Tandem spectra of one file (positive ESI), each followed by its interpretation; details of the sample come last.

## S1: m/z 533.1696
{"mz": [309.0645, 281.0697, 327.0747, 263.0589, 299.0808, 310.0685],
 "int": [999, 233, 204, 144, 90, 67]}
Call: Ranked ion formulas (unconfirmed): C24H29N4O8S+ (94% of fragment height). Observed at 2.3 min.

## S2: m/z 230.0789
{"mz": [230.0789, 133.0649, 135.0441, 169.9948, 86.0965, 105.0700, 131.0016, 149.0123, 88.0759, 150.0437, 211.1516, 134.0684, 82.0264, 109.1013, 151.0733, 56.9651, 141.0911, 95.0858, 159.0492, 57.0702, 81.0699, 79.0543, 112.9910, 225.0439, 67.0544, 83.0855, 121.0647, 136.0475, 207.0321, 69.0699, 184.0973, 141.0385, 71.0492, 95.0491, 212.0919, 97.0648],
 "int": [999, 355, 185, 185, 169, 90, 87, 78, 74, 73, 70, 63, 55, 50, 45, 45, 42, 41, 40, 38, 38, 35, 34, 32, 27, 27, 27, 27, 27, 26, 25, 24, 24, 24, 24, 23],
 "assignment": ["C11H13NNaO3+ (precursor)", "C9H9O+ loss of C2H4NNaO2", "C8H7O2+ loss of C3H6NNaO", "", "", "C8H9+", "", "", "C4H10NO+", "", "", "", "C2H5NNaO+", "C8H13+", "", "", "", "C7H11+", "", "C4H9+", "C6H9+", "C6H7+", "", "", "C5H7+", "C6H11+", "C8H9O+", "", "", "C5H9+", "", "", "C4H7O+", "C6H7O+", "", "C6H9O+"]}
Call: Ion formula probably C11H13NNaO3+. Estimated probability 0.50. Observed at 2.4 min.

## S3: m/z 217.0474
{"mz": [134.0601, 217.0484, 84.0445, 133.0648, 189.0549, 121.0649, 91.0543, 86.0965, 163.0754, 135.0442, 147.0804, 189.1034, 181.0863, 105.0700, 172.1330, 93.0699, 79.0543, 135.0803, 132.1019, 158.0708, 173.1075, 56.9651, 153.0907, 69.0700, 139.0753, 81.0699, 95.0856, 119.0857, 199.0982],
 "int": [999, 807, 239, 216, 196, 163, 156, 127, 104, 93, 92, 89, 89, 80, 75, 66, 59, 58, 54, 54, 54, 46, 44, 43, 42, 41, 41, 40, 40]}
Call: Fragments with one fitting formula: 121.0649 C8H9O+, 105.0700 C8H9+, 93.0699 C7H9+, 91.0543 C7H7+, 84.0445 C4H6NO+, 79.0543 C6H7+. Observed at 2.4 min.

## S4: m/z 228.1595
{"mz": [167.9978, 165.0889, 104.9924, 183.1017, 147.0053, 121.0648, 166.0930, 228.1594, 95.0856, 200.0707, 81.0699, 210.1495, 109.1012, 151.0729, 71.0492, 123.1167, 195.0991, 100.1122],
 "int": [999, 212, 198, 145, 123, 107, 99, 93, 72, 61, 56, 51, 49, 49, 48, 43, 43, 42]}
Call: The ion is C12H22NO3+. This scan alone may not settle the call. Some main peaks are unassigned, so the spectrum may be mixed. Observed at 2.4 min.

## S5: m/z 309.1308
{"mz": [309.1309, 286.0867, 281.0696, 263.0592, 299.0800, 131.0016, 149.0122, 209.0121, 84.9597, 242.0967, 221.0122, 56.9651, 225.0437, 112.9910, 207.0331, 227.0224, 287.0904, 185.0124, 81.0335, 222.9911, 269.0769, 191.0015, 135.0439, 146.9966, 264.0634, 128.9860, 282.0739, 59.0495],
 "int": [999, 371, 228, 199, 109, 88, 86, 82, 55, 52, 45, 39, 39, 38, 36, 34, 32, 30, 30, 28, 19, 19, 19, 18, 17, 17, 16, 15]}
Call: The ion is C14H22NaO6+. Another ion of the same compound would help confirm this. Observed at 2.3 min.

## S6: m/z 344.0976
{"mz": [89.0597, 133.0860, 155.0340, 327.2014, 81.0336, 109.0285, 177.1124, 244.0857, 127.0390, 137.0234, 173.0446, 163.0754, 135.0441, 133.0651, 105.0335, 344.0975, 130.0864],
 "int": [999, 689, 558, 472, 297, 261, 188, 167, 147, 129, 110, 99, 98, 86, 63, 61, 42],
 "assignment": ["C4H9O2+", "C6H13O3+", "C7H7O4+", "", "C5H5O+", "C6H5O2+", "", "", "C6H7O3+", "C7H5O3+", "C7H9O5+", "C10H11O2+", "C8H7O2+", "C9H9O+", "C7H5O+", "C14H18NO9+ (precursor)", ""]}
Call: Likely formula C14H14O9 ([M+NH4]+, ion C14H18NO9+). This scan alone may not settle the call. Estimated probability 0.87. Observed at 2.4 min.

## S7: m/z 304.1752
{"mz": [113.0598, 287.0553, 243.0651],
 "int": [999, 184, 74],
 "assignment": ["C6H9O2+", "", ""]}
Call: [M+NH4]+ of C14H22O6; best candidate, uncertain: C=C(C)C(=O)OCCOCCOCCOC(=O)C(=C)C. Class: Carboxylic acids and derivatives. Estimated probability 0.62. Observed at 2.3 min.
Ranked candidates for C14H22O6 [M+NH4]+: C=C(C)C(=O)OCCOCCOCCOC(=O)C(=C)C 62% | not listed 38%

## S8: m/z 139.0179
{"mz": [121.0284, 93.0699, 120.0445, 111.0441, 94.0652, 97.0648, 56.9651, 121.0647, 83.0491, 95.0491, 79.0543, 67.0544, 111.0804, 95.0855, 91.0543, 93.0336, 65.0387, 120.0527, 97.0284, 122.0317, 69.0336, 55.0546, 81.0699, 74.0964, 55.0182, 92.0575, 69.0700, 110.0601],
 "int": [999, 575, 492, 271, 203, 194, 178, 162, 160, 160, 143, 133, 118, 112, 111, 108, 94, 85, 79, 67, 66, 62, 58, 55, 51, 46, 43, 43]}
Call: Fragments with one fitting formula: 65.0387 C5H5+, 55.0546 C4H7+. Observed at 2.4 min.

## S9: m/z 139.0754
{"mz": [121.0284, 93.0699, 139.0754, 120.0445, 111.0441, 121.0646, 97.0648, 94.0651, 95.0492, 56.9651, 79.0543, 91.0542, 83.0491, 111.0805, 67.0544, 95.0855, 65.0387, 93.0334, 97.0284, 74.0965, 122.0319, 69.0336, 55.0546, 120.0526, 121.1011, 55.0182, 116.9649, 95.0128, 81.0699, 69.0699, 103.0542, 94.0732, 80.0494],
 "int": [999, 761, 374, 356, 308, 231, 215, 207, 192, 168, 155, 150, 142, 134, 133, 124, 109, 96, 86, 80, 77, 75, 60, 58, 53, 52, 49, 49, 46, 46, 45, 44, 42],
 "assignment": ["", "C7H9+ loss of CH2O2", "C8H11O2+ (precursor)", "", "C6H7O2+ loss of C2H4", "C8H9O+ loss of H2O", "C6H9O+ loss of C2H2O", "", "C6H7O+ loss of C2H4O", "", "C6H7+ loss of C2H4O2", "C7H7+ loss of CH4O2", "C5H7O+ loss of C3H4O", "C7H11O+ loss of CO", "C5H7+ loss of C3H4O2", "C7H11+ loss of CO2", "C5H5+ loss of C3H6O2", "C6H5O+ loss of C2H6O", "C5H5O2+ loss of C3H6", "", "", "C4H5O+ loss of C4H6O", "C4H7+ loss of C4H4O2", "", "", "C3H3O+ loss of C5H8O", "", "C5H3O2+ loss of C3H8", "C6H9+ loss of C2H2O2", "C5H9+ loss of C3H2O2", "C8H7+ loss of 2 H2O", "", ""]}
Call: The ion is C8H11O2+. Estimated probability 1.00. Observed at 2.4 min.

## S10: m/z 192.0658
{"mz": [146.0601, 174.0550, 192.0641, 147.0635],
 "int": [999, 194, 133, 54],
 "assignment": ["C9H8NO+ loss of CH2O2", "C10H8NO2+ loss of H2O", "C10H10NO3+ (precursor)", ""]}
Call: [M+H]+ of C10H9NO3, probably (2-oxo-2,3-dihydro-1H-indol-3-yl)acetic acid, O=C(O)CC1C(O)=Nc2ccccc21. Class: Indoles and derivatives. Estimated probability 0.76. Observed at 2.4 min.
Ranked candidates for C10H9NO3 [M+H]+: (2-oxo-2,3-dihydro-1H-indol-3-yl)acetic acid, O=C(O)CC1C(O)=Nc2ccccc21 76% | 4-hydroxy-1,2-dihydroquinoline-2-carboxylic acid, O=C(O)C1C=C(O)c2ccccc2N1 3% | not listed 21%

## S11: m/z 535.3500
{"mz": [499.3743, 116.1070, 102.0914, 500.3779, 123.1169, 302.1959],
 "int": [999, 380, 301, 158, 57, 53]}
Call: Precursor loses HCl to 499.3743. Fragments with one fitting formula: 123.1169 C9H15+, 116.1070 C6H14NO+, 102.0914 C5H12NO+. Observed at 2.4 min.

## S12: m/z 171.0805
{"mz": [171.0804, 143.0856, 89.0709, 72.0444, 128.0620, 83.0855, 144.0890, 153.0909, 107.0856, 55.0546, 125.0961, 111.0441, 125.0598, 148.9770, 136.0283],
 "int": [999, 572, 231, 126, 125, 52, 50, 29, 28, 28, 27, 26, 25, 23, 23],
 "assignment": ["C12H11O+ (precursor)", "C11H11+ loss of CO", "", "", "C10H8+•", "", "", "", "", "C4H7+", "", "", "", "", ""]}
Call: Likely formula C12H10O ([M+H]+, ion C12H11O+). Estimated probability 0.84. Observed at 2.3 min.

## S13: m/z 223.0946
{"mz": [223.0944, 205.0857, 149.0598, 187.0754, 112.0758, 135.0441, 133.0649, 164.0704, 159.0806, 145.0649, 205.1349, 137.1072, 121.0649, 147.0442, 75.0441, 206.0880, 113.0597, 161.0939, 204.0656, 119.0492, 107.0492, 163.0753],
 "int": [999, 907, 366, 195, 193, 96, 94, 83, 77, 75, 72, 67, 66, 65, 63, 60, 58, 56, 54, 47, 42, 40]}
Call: Ion formula probably C10H16NaO4+. This scan alone may not settle the call. Observed at 2.4 min.

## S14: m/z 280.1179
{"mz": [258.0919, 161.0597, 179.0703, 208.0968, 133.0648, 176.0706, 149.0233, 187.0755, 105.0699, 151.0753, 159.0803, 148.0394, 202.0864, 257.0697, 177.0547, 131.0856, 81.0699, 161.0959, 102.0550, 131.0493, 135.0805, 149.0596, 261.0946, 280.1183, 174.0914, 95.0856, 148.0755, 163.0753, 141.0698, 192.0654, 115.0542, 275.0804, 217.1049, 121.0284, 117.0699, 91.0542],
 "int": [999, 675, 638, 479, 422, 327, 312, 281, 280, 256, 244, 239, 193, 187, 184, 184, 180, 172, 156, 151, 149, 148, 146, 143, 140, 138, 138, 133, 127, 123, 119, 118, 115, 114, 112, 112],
 "assignment": ["", "C10H9O2+", "C10H11O3+", "C11H14NO3+ loss of C3H4O2", "C9H9O+", "C10H10NO2+", "C8H5O3+", "C12H11O2+ loss of C2H7NO3", "C8H9+", "C9H11O2+", "C11H11O+", "C8H6NO2+", "C12H12NO2+ loss of C2H6O3", "", "C10H9O3+", "C10H11+", "C6H9+", "C11H13O+", "C4H8NO2+", "C9H7O+", "C9H11O+", "C9H9O2+", "", "C14H18NO5+ (precursor)", "C11H12NO+", "C7H11+", "C9H10NO+", "C10H11O2+", "C11H9+", "C10H10NO3+ loss of C4H8O2", "C9H7+", "", "", "C7H5O2+", "C9H9+", "C7H7+"]}
Call: The ion is C14H18NO5+. Estimated probability 0.99. Observed at 2.4 min.
Ranked candidates: C=C1C(O)C2(C(=O)N1OC)C(=CCC)C=CC(=O)C2O as [M+H]+ 32% | CCC=C1C=CC(=O)C(O)C12C(=O)N(OC)C1(C)OC21 as [M+H]+ 8% | CC=CC1C=CC(=O)C(O)C12C(=O)N(OC)C(C)(O)C2O as [M+H-H2O]+ 4% | not listed 56%

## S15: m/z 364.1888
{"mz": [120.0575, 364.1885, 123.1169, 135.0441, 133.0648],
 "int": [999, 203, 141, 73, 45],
 "assignment": ["C5H11ClN+", "C17H31ClNO5+ (precursor)", "C9H15+", "C8H7O2+", "C9H9O+"]}
Call: Likely formula C17H30ClNO5 ([M+H]+, ion C17H31ClNO5+). Estimated probability 0.77. Observed at 2.3 min.
Ranked candidates for C17H30ClNO5 [M+H]+: CC1(C)CC(OC(=O)CCC(=O)OCCO)CC(C)(C)N1CCCl (in silico) 18% | not listed 82%

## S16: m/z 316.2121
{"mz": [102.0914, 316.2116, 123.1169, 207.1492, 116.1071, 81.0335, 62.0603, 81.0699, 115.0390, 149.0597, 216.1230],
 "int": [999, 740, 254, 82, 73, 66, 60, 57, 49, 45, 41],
 "assignment": ["C5H12NO+", "C16H30NO5+ (precursor)", "C9H15+", "", "C6H14NO+", "C5H5O+", "C2H8NO+", "C6H9+", "C5H7O3+", "C9H9O2+", "C10H18NO4+"]}
Call: Tentatively COC(=O)CCC(=O)OCCN1C(C)(C)CC(O)CC1(C)C or a related isomer (C16H29NO5, [M+H]+). Estimated probability 0.52. Observed at 2.3 min.
Ranked candidates for C16H29NO5 [M+H]+: COC(=O)CCC(=O)OCCN1C(C)(C)CC(O)CC1(C)C 20% | C=C(CC(=O)OC)OOCCN1C(C)(C)CC(O)CC1(C)C 6% | COC(=O)CCC(=O)OCCN1C(C)(C)CCC(O)C1(C)C 5% | COC(=O)CCC(=O)OC1CC(C)(C)N(CCO)C(C)(C)C1 (in silico) 3% | not listed 66%

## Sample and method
Acquired on: Q Exactive
Run type: pooled QC
Method: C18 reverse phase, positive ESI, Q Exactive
Project: Chemical and Genetic Fungal Diversity
